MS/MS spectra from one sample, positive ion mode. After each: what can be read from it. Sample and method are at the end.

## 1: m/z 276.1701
181.0974/100 [C9H13N2O2+ loss of C6H9N];259.1446/60 [C15H19N2O2+ loss of NH3];120.0799/40 [C8H10N+];175.0846/32 [C10H11N2O+];146.0587/31 [C9H8NO+];163.0861/24 [C9H11N2O+];186.1274/22 [C13H16N+ loss of C2H6N2O2];136.0761/22 [C8H10NO+];231.1469/22 [C14H19N2O+ loss of CH3NO];91.0541/20 [C7H7+];119.0474/19;112.0768/17;132.0776/15;160.0873/13;147.0909/12 [C9H11N2+];174.0555/12 [C10H8NO2+];84.0825/12;179.0865/11;173.0667/11;123.0451/11;121.0821/10;94.0655/10 [C6H8N+]
Result: Likely formula C15H21N3O2 ([M+H]+, ion C15H22N3O2+). A better scan would help confirm this. Confidence 0.75. Elutes at 35 s.
Structure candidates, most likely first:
- 3-(4-aminobutyl)-6-benzylpiperazine-2,5-dione, NCCCCC1NC(=O)C(Cc2ccccc2)NC1=O as [M+H]+ (31%)
- phenylalanyllysine, NCCCCC(NC(=O)C(N)Cc1ccccc1)C(=O)O as [M+H-H2O]+ (4%)
- not listed (65%)

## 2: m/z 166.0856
103.0541/100 [C8H7+ loss of CH5NO2];120.0793/51 [C8H10N+ phenylalanine immonium];118.0649/31 [C8H8N+ loss of CH4O2];91.0546/30 [C7H7+ benzyl/tropylium];104.0571/17;121.0820/15;92.0597/13;102.0436/10;117.0580/9;120.1042/6;93.0718/6;133.0499/5;79.0605/5;98.9774/5;149.0640/5;152.1196/5;123.0740/5;121.0381/4;164.1084/4;119.0662/4;93.0984/4
Result: [M+H]+ of C9H11NO2, probably Phenylalanine, NC(Cc1ccccc1)C(=O)O. Likely class: Carboxylic acids and derivatives. A better scan would help confirm this. Confidence 0.88. Elutes at 38 s.
Structure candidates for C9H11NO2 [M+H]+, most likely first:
- Phenylalanine, NC(Cc1ccccc1)C(=O)O (88%)
- not listed (12%)

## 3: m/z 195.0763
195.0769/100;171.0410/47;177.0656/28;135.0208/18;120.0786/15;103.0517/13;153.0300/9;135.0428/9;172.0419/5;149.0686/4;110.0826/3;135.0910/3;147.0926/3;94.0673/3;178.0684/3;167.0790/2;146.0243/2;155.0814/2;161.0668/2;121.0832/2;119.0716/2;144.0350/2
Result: Ion formula C9H11N2O3+; adduct and structure open. A better scan would help confirm this. Elutes at 40 s.

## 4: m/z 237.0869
146.0594/100 [C9H8NO+ loss of C2H5NO3];132.0423/23 [C8H6NO+];130.0621/14;158.0609/13;157.0755/12 [C10H9N2+ loss of CH4O4];128.0458/9;76.0497/9;110.0375/8;220.0565/8;121.0289/8 [C7H5O2+];189.1427/7;91.0530/7 [C7H7+];207.0841/7;150.1258/7;173.1036/7;132.0787/6 [C9H10N+];146.0963/6 [C10H12N+ loss of CHNO4];232.0416/6;162.0935/6;173.0646/6;201.0957/6;101.0618/6
Result: Tentative composition C11H13N2O4+. Confidence 0.78. Elutes at 41 s.
Structure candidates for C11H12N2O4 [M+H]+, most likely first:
- 3-(3-hydroxy-2-oxo-2,3-dihydro-1H-indol-3-yl)-alanine, NC(CC1(O)C(=O)Nc2ccccc21)C(=O)O (5%)
- 1-hydroperoxy-tryptophan, NC(Cc1cn(OO)c2ccccc12)C(=O)O (4%)
- Formylkynurenine, NC(CC(=O)c1ccccc1NC=O)C(=O)O (3%)
- not listed (88%)

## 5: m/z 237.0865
146.0601/100 [C9H8NO+ loss of C2H5NO3];128.0465/25;174.0533/25 [C10H8NO2+ loss of CH5NO2];220.0488/14;158.0573/13;130.0642/11 [C9H8N+];105.0338/11 [C7H5O+];219.1468/10;160.0748/10 [C10H10NO+ loss of CH3NO3];132.0471/9;192.1059/9;165.0713/9;235.1408/9;98.9774/8;118.0656/8 [C8H8N+];133.0803/7;135.0623/7;174.0757/7;92.0868/7;133.1037/7;166.0904/7;172.1088/7
Result: Tentative composition C11H13N2O4+. Confidence 0.84. Elutes at 43 s.

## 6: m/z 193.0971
120.0801/100 [C8H10N+ loss of C2H3NO2];103.0540/84 [C8H7+ loss of C2H6N2O2];147.0924/25 [C9H11N2+ loss of CH2O2];128.0490/23 [C9H6N+ loss of CH7NO2];146.0603/19 [C9H8NO+ loss of CH5NO];147.0599/14;135.0447/12 [C8H7O2+ loss of C2H6N2];130.0646/10 [C9H8N+ loss of CH5NO2];104.0576/9;91.0547/7 [C7H7+];121.0825/6;176.1053/6;118.0642/6 [C8H8N+ loss of C2H5NO2];167.0832/5;174.9686/5;94.0636/4 [C6H8N+ loss of C4H5NO2];108.0812/4;133.0449/4;79.0535/4;129.0239/4;190.9605/4;102.0473/4
Result: Likely formula C10H12N2O2 ([M+H]+, ion C10H13N2O2+). Confidence 0.82. Elutes at 44 s.
Structure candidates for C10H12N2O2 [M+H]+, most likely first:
- 2-(aminomethylideneamino)-3-phenylpropanoic acid, NC=NC(Cc1ccccc1)C(=O)O (36%)
- not listed (64%)

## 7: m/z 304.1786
245.1262/100 [C14H17N2O2+ loss of CH5N3];217.1319/63 [C13H17N2O+ loss of C2H5N3O];200.1034/30;218.1361/19;246.1295/18;159.1139/15;223.1129/14;201.1072/12;156.0693/11;86.0965/11 [C5H12N+];157.0762/11 [C10H9N2+];173.1041/10;225.1003/9 [C14H13N2O+ loss of CH9N3O];242.1272/9 [C14H16N3O+ loss of CH6N2O];172.1089/9;219.0826/9;149.0463/9;242.9806/9;224.1070/8;158.0405/8;142.0618/8;172.0755/8 [C11H10NO+]
Result: Tentative composition C15H22N5O2+. A better scan would help confirm this. Confidence 0.69. Elutes at 47 s.
Structure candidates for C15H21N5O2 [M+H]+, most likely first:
- N=C(N)NCCCC1NC(=O)C(Cc2ccccc2)NC1=O (47%)
- not listed (53%)

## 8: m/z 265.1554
120.0815/100 [C8H10N+];107.0465/16;163.1214/14 [C10H15N2+];121.0858/9;120.1152/7;146.0920/6;130.0686/6;149.0804/5;167.0477/5;121.0690/5;133.9652/5;183.8637/5;136.1114/5 [C9H14N+];166.1318/5;221.1358/5;84.0792/4 [C5H10N+];143.0600/4 [C9H7N2+];185.0878/4;246.1117/4;103.0609/4;219.1169/4;135.0517/4
Result: Likely formula C14H20N2O3 ([M+H]+, ion C14H21N2O3+). Confidence 0.79. Elutes at 77 s.

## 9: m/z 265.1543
120.0802/100 [C8H10N+];103.0554/13;121.0834/10;107.0482/7 [C7H7O+];104.0600/7;196.0968/4;93.0685/4;91.0577/3;80.0610/3;127.8549/3;177.0120/2;123.1192/2;84.0807/2;179.0827/2;219.1569/2;113.9634/2;174.0511/2;198.0969/2;146.0599/2
Result: Likely formula C14H20N2O3 ([M+H]+, ion C14H21N2O3+). A better scan would help confirm this. Confidence 0.91. Elutes at 80 s.

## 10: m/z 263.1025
130.0634/100 [C9H8N+];132.0442/43 [C8H6NO+];158.0582/36 [C10H8NO+];157.0762/34 [C10H9N2+];144.0786/33;174.0566/21;146.0603/20 [C9H8NO+];156.0434/17 [C10H6NO+];173.0686/15 [C10H9N2O+ loss of C3H6O3];158.0814/15;120.0793/14 [C8H10N+];131.0666/13;129.0674/13;156.0735/13;186.0770/12;131.0478/12 [C9H7O+];220.0778/11;104.0469/11;200.0718/10;116.0711/10 [C5H10NO2+];133.0473/9;175.0843/9 [C10H11N2O+ loss of C3H4O3]
Result: Tentative composition C13H15N2O4+. A better scan would help confirm this. Confidence 0.58. Elutes at 96 s.
Structure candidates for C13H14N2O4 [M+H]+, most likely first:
- CC(=O)N1C(C(=O)O)CC2(O)c3ccccc3NC12 (18%)
- not listed (82%)

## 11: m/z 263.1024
130.0645/100 [C9H8N+];132.0445/85 [C8H6NO+];158.0599/62 [C10H8NO+];157.0748/30 [C10H9N2+];173.0702/29 [C10H9N2O+ loss of C3H6O3];146.0601/29 [C9H8NO+];174.0564/29;144.0789/28 [C10H10N+];156.0806/27 [C11H10N+];219.0753/23 [C11H11N2O3+ loss of C2H4O];131.0709/13 [C6H11O3+];173.1017/10;200.0722/10;120.0825/10;133.0492/10;145.0742/9 [C9H9N2+];156.0435/8 [C10H6NO+];203.0807/8 [C11H11N2O2+ loss of C2H4O2];201.1010/8 [C12H13N2O+ loss of CH2O3];175.0584/8;147.0630/7;175.0860/7 [C10H11N2O+ loss of C3H4O3]
Result: Tentative composition C13H15N2O4+. A better scan would help confirm this. Confidence 0.70. Elutes at 98 s.
Structure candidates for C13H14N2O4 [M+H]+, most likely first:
- CC(=O)N1C(C(=O)O)CC2(O)c3ccccc3NC12 (21%)
- not listed (79%)

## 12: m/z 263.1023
130.0647/100 [C9H8N+];132.0445/68 [C8H6NO+];158.0600/50 [C10H8NO+];157.0748/43 [C10H9N2+];146.0594/34 [C9H8NO+];144.0798/28 [C10H10N+];156.0798/24 [C11H10N+];174.0544/17 [C10H8NO2+ loss of C3H7NO2];200.0689/15 [C12H10NO2+ loss of CH5NO2];156.0440/14 [C10H6NO+];173.0695/14 [C10H9N2O+ loss of C3H6O3];159.0624/13;131.0676/13;185.0735/13;133.0464/12;219.0760/11 [C11H11N2O3+ loss of C2H4O];145.0742/11 [C9H9N2+];175.0857/10 [C10H11N2O+ loss of C3H4O3];201.0998/10 [C12H13N2O+ loss of CH2O3];120.0778/9;171.0909/9 [C11H11N2+ loss of C2H4O4];128.0495/8 [C9H6N+]
Result: Tentative composition C13H15N2O4+. A better scan would help confirm this. Confidence 0.69. Elutes at 99 s.
Structure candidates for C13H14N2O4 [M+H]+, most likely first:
- CC(=O)N1C(C(=O)O)CC2(O)c3ccccc3NC12 (21%)
- not listed (79%)

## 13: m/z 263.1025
130.0652/100 [C9H8N+];132.0436/73 [C8H6NO+];158.0598/54 [C10H8NO+];144.0809/36 [C10H10N+];157.0764/34 [C10H9N2+];146.0605/26 [C9H8NO+];156.0799/26 [C11H10N+];174.0567/21;173.0701/17 [C10H9N2O+ loss of C3H6O3];156.0438/17 [C10H6NO+];131.0697/17;145.0804/14;120.0801/13 [C8H10N+];200.0711/13 [C12H10NO2+ loss of CH5NO2];203.0811/11 [C11H11N2O2+ loss of C2H4O2];219.0753/11 [C11H11N2O3+ loss of C2H4O];184.0782/10;159.0624/9;129.0686/8 [C10H9+];133.0468/8;185.0730/8;118.0643/8 [C8H8N+]
Result: Likely formula C13H14N2O4 ([M+H]+, ion C13H15N2O4+). A better scan would help confirm this. Confidence 0.73. Elutes at 106 s.
Structure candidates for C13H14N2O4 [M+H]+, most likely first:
- CC(=O)N1C(C(=O)O)CC2(O)c3ccccc3NC12 (24%)
- not listed (76%)

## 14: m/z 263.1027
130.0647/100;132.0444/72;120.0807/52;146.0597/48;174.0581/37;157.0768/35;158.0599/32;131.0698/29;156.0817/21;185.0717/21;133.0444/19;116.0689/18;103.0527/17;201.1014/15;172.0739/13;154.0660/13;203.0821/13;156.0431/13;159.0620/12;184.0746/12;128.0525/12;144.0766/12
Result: Mass differences fit C2H4O2 to 203.0821. Small ions: 130.0647 C9H8N+, 120.0807 C8H10N+, 116.0689 C5H10NO2+. Elutes at 135 s.

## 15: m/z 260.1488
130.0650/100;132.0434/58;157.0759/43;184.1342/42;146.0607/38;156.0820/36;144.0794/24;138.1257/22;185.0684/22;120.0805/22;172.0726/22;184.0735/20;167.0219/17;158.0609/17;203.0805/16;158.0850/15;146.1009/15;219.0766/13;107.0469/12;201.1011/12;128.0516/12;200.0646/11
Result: Small ions: 130.0650 C9H8N+. Elutes at 138 s.

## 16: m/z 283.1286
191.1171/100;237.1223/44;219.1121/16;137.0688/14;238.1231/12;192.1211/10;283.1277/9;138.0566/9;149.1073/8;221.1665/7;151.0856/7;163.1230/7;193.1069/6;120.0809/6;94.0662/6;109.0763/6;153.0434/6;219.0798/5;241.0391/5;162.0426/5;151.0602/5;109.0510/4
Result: Mass differences fit CH2O2 to 237.1223, CH2O2 + H2O to 219.1121. Tentative formulas, best first: C13H19N2O5+ (76% of fragment height). Top candidate: [M+H]+ of C13H18N2O5. If C13H19N2O5+: peaks explained: 237.1223 C12H17N2O3+, 219.1121 C12H15N2O2+, 191.1171 C11H15N2O+, 163.1230 C10H15N2+, 151.0856 C8H11N2O+, 151.0602 C5H11O5+, 149.1073 C9H13N2+, 120.0809 C8H10N+, 109.0763 C6H9N2+. Elutes at 164 s.

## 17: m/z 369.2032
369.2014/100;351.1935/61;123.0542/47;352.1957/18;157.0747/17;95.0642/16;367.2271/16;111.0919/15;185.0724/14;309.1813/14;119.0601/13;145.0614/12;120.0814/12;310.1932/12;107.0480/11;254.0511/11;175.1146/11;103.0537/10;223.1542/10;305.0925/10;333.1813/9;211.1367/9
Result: Mass differences fit H2O to 351.1935, 2 H2O to 333.1813, C2H4O2 to 309.1813. Small ions: 111.0919 C6H11N2+, 103.0537 C8H7+. Elutes at 183 s.

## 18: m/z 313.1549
120.0805/100 [C8H10N+];103.0545/16 [C8H7+];215.1157/11 [C13H15N2O+ loss of C5H6O2];121.0835/7;91.0555/4;293.1847/3;311.1898/2;146.0609/2
Result: Likely Phe-Phe, NC(Cc1ccccc1)C(=O)NC(Cc1ccccc1)C(=O)O or a close isomer (C18H20N2O3, [M+H]+). Likely class: Carboxylic acids and derivatives. Confidence 0.87. Elutes at 187 s.
Structure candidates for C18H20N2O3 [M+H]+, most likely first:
- Phe-Phe, NC(Cc1ccccc1)C(=O)NC(Cc1ccccc1)C(=O)O (87%)
- not listed (13%)

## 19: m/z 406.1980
146.0956/100 [C10H12N+];98.0968/24 [C6H12N+];245.1632/15 [C15H21N2O+];307.1263/13 [C15H19N2O5+ loss of C5H9NO];147.0986/12;182.0399/6 [C3H8N3O6+];289.1221/6;114.0569/5;157.0761/5 [C10H9N2+];146.0605/5 [C9H8NO+];404.1896/5;105.0687/5 [C8H9+];192.1065/5;404.2472/5;225.1107/4 [C12H17O4+];120.0809/4 [C8H10N+];265.0969/4;70.0671/4;169.0792/4;246.1575/4;110.0486/4;217.1067/4
Result: Likely formula C20H27N3O6 ([M+H]+, ion C20H28N3O6+). A better scan would help confirm this. Confidence 0.75. Elutes at 188 s.
Structure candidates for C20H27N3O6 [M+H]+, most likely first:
- Febarbamate, CCCCOCC(CN1C(=O)NC(=O)C(CC)(c2ccccc2)C1=O)OC(N)=O (34%)
- CC(C)(C)OC(=O)N1CC(c2ccccc2)CC1C(=O)NC(CC(N)=O)C(=O)O (in silico) (4%)
- not listed (62%)

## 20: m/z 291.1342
130.0645/100 [C9H8N+];132.0445/82 [C8H6NO+];158.0582/73 [C10H8NO+];157.0770/35;186.0743/17 [C8H12NO4+];175.0864/15 [C10H11N2O+];137.0454/15;134.0680/14;158.0834/14;133.0488/13;174.0545/13 [C10H8NO2+];219.0741/12 [C11H11N2O3+ loss of C4H8O];202.1099/12;172.1075/12;212.1099/12;115.0548/12 [C9H7+];184.1136/11;202.0476/11 [C11H8NO3+ loss of C4H11NO];146.0600/10 [C9H8NO+];156.0436/10 [C10H6NO+];155.0617/9;145.0510/8
Result: Tentative composition C15H19N2O4+. A better scan would help confirm this. Confidence 0.69. Elutes at 212 s.

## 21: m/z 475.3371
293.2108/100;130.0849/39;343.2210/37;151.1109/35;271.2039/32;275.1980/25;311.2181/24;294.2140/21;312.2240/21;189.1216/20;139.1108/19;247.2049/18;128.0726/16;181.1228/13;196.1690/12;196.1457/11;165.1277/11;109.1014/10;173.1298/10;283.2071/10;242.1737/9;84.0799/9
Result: Small ions: 165.1277 C11H17O+, 109.1014 C8H13+, 84.0799 C5H10N+. Elutes at 224 s.

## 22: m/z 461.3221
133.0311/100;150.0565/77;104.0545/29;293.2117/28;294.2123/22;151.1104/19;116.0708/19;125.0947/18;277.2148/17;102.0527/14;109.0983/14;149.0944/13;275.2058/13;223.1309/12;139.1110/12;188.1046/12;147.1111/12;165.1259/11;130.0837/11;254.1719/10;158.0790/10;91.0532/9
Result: Small ions: 147.1111 C6H15N2O2+, 116.0708 C5H10NO2+. Elutes at 225 s.

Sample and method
Organism: Mus musculus
Acquired on: impact
This injection: method: C18 RP-UHPLC, Bruker Maxis Impact, positive ESI; material: caecum tissue; health: healthy; extract: methanol-water (1:1)
Project: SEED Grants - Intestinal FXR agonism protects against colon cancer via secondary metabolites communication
